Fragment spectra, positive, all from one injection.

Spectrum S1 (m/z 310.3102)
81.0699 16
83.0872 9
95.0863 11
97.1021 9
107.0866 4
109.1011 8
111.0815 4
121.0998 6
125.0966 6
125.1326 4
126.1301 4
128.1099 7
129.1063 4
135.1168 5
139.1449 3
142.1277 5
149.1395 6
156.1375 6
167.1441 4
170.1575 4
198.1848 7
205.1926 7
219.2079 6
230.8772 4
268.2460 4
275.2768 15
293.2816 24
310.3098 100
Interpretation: Probably FA 20:1 amide, C20H39NO, as [M+H]+. Observed at 404 s.

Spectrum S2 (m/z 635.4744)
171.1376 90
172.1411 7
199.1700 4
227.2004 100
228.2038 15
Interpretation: [M+H]+ of C34H66O10; a weak lead is CCCCCCCCCCCC(=O)OCCOCCOCCOCCOCCOCCOCCOC(=O)CCCCCCC or something close to it. Confidence 0.69. Observed at 393 s.
Peak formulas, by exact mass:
171.1376 C10H19O2+
227.2004 C14H27O2+
Structure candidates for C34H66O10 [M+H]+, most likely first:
CCCCCCCCCCCC(=O)OCCOCCOCCOCCOCCOCCOCCOC(=O)CCCCCCC 69%
none of these 31%

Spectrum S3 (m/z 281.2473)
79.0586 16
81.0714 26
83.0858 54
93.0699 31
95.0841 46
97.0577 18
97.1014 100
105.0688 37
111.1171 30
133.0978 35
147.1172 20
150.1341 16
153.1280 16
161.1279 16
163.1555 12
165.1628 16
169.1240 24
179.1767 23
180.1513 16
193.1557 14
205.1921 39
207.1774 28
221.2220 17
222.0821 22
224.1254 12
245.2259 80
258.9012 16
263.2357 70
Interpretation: Tentatively the lipid FA 18:2 (C18H32O2, [M+H]+). Confidence 0.58. Observed at 372 s.
Peak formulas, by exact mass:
83.0858 C6H11+
93.0699 C7H9+
97.1014 C7H13+
105.0688 C8H9+
111.1171 C8H15+
147.1172 C11H15+
153.1280 C10H17O+
165.1628 C12H21+
245.2259 C18H29+ (loss of 2 H2O)
263.2357 C18H31O+ (loss of H2O)

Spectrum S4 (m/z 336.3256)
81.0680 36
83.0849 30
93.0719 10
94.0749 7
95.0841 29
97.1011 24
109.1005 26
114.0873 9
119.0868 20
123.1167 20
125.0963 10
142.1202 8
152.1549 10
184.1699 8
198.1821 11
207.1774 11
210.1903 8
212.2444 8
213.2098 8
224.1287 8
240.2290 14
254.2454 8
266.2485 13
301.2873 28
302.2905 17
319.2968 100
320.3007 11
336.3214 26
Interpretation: Ion formula C22H42NO+; adduct and structure open. Observed at 414 s.

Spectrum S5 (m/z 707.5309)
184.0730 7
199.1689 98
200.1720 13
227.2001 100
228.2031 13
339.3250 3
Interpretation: Likely CCCCCCCCCCCC(=O)OCCOCCOCCOCCOCCOCCOCCOCCOC(=O)CCCCCCCCC or a close isomer (C38H74O11, [M+H]+). Likely class: Glycerolipids. Confidence 0.75. Observed at 415 s.
Peak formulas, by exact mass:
199.1689 C12H23O2+
227.2001 C14H27O2+
Structure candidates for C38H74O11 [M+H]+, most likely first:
CCCCCCCCCCCC(=O)OCCOCCOCCOCCOCCOCCOCCOCCOC(=O)CCCCCCCCC 75%
none of these 25%

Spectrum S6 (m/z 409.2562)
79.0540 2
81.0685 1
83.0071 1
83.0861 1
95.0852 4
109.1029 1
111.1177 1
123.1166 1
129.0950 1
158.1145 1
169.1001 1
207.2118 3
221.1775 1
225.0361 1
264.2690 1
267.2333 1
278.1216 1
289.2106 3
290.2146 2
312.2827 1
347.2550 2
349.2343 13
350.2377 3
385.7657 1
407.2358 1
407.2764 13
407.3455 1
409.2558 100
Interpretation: Ion formula probably C21H38NaO6+. Observed at 320 s.

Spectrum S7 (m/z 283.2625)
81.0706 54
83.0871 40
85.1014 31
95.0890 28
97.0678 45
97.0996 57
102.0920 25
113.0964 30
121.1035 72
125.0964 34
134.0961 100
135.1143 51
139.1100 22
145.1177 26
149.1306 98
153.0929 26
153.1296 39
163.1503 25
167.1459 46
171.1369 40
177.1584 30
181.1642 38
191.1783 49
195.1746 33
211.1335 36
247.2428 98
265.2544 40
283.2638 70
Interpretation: Ion formula C18H35O2+; adduct and structure open. Observed at 404 s.

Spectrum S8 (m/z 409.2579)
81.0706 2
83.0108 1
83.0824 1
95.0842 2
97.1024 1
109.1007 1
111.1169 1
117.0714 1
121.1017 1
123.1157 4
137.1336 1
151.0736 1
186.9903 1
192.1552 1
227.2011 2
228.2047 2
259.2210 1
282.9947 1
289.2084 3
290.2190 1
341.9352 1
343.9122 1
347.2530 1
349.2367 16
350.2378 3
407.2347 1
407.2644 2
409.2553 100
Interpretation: C23H37O6+; most likely C23H36O6 as [M+H]+. No structure assigned. Confidence 0.73. Observed at 315 s.
Peak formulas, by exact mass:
81.0706 C6H9+
109.1007 C8H13+
111.1169 C8H15+
121.1017 C9H13+
123.1157 C9H15+
227.2011 C14H27O2+
349.2367 C21H33O4+ (loss of C2H4O2)
409.2553 precursor

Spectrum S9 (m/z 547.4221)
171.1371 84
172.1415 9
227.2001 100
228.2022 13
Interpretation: [M+H]+ of C30H58O8; a weak lead is CCCCCCCCCCCC(=O)OCCOCCOCCOCCOCCOC(=O)CCCCCCC or something close to it. Likely class: Glycerolipids. Confidence 0.70. Observed at 413 s.
Peak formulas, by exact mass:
171.1371 C10H19O2+
227.2001 C14H27O2+
Structure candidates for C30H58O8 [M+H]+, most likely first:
CCCCCCCCCCCC(=O)OCCOCCOCCOCCOCCOC(=O)CCCCCCC 70%
CCCCCCCCCCCC(=O)OCCOCCOCCOCCOCCOC(=O)C(CC)CCCC 8%
none of these 22%

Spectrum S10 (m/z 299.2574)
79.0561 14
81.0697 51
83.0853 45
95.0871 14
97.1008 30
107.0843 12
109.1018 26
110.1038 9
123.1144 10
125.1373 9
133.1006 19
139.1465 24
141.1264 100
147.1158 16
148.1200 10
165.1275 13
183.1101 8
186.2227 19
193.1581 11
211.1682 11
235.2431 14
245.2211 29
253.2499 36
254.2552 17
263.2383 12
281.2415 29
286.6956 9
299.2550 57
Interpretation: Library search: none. Ranked ion formulas (unconfirmed): C18H35O3+ (score 0.83, explains 51%). If C18H35O3+: fragment formulas: 211.1682 C13H23O2+, 147.1158 C11H15+, 141.1264 C9H17O+, 133.1006 C10H13+, 109.1018 C8H13+, 107.0843 C8H11+, 97.1008 C7H13+, 83.0853 C6H11+, 81.0697 C6H9+. Observed at 319 s.

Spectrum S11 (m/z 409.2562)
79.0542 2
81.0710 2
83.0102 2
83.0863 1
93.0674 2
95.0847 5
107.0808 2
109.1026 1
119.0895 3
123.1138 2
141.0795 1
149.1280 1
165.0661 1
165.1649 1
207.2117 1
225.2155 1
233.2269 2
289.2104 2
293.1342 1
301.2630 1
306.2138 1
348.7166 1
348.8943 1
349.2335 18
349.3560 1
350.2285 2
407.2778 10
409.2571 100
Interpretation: Ion formula probably C21H38NaO6+. Confidence 0.79. Observed at 314 s.
Peak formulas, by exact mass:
79.0542 C6H7+
83.0102 C2H4NaO2+
83.0863 C6H11+
95.0847 C7H11+
233.2269 C17H29+
293.1342 C14H22NaO5+
349.2335 C19H34NaO4+ (loss of C2H4O2)
409.2571 precursor
Structure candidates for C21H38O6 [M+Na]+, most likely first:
8-acetyloxy-2,2,14,14-tetramethylpentadecanedioic acid, CC(=O)OC(CCCCCC(C)(C)C(=O)O)CCCCCC(C)(C)C(=O)O 4%
CCCCCC(O)C1CC(OC(C)=O)C(CCCCCCCC(=O)OC)O1 4%
CCCCCC1OC(C(O)CCCCCCCC(=O)OC)CC1OC(C)=O 3%
none of these 89%

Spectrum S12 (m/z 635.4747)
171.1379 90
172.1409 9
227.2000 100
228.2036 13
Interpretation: [M+H]+ of C34H66O10; a weak lead is CCCCCCCCCCCC(=O)OCCOCCOCCOCCOCCOCCOCCOC(=O)CCCCCCC or something close to it. Confidence 0.69. Observed at 394 s.
Peak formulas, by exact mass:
171.1379 C10H19O2+
227.2000 C14H27O2+
Structure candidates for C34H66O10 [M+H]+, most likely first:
CCCCCCCCCCCC(=O)OCCOCCOCCOCCOCCOCCOCCOC(=O)CCCCCCC 69%
none of these 31%

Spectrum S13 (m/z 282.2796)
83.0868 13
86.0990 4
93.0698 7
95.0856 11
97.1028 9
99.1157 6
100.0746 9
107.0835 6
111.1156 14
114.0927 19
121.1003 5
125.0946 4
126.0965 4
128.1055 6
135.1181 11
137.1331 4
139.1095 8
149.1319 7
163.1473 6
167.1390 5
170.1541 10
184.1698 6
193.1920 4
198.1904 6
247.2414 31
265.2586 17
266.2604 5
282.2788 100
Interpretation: Probably FA 18:1 amide, C18H35NO, as [M+H]+. Observed at 362 s.

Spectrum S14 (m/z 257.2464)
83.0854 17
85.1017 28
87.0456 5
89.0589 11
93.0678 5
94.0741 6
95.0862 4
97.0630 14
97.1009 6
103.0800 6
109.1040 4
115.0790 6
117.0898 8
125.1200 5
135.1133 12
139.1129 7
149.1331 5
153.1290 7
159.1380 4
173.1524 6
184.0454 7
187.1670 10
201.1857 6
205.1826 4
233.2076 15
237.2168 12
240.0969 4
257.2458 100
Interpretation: C16H33O2+; most likely C16H32O2 as [M+H]+. No structure assigned. Observed at 397 s.

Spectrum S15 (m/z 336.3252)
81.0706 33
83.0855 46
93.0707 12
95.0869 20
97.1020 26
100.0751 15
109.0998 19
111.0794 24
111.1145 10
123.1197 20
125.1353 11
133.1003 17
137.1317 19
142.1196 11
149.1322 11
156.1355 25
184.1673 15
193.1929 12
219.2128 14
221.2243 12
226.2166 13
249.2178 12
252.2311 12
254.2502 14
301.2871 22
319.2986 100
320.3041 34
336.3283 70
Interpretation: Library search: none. No confident formula. Neutral losses: NH3 to 319.2986, H2O + NH3 to 301.2871. Observed at 415 s.

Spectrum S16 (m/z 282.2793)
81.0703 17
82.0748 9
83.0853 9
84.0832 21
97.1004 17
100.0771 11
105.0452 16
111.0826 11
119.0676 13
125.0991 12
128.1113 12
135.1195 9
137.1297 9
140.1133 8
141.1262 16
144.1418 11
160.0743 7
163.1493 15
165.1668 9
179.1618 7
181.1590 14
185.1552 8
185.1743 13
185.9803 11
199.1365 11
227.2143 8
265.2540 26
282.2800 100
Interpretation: Ion formula probably C18H36NO+. Observed at 363 s.

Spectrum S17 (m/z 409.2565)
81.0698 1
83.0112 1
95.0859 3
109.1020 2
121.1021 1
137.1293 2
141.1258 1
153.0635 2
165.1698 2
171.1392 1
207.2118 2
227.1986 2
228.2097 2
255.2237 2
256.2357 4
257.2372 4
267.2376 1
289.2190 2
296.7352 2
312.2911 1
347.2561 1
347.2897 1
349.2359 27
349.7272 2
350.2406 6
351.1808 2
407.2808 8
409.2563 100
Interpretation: Ion formula probably C21H38NaO6+. Confidence 0.61. Observed at 321 s.
Peak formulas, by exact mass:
83.0112 C2H4NaO2+
95.0859 C7H11+
347.2561 C20H36NaO3+ (loss of CH2O3)
409.2563 precursor

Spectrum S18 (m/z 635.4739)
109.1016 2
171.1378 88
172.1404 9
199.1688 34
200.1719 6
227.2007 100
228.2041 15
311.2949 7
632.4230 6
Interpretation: [M+H]+ of C34H66O10; a weak lead is CCCCCCCCCCCC(=O)OCCOCCOCCOCCOCCOCCOCCOC(=O)CCCCCCC or something close to it. Confidence 0.69. Observed at 391 s.
Peak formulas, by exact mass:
171.1378 C10H19O2+
199.1688 C12H23O2+
227.2007 C14H27O2+
311.2949 C20H39O2+
Structure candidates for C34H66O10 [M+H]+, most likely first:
CCCCCCCCCCCC(=O)OCCOCCOCCOCCOCCOCCOCCOC(=O)CCCCCCC 69%
none of these 31%

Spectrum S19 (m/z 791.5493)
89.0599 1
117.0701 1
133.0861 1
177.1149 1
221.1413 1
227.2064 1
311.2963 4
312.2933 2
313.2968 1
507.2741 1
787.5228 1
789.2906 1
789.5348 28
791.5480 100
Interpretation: Ion formula probably C40H80NaO13+. Another ion of the same compound would help confirm this. Observed at 375 s.

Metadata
Organism or sample type: Homo sapiens
Instrument: maXis
Study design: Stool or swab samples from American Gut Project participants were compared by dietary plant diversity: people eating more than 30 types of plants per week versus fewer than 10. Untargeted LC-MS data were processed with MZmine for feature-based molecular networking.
Sample: treatment: diet with fewer than 10 types of plants; method: maXis QTOF LC-MS
Dataset: American Gut Project - Subset of High vs Low Plant Eaters - MZmine Processing for FBMN
Tags: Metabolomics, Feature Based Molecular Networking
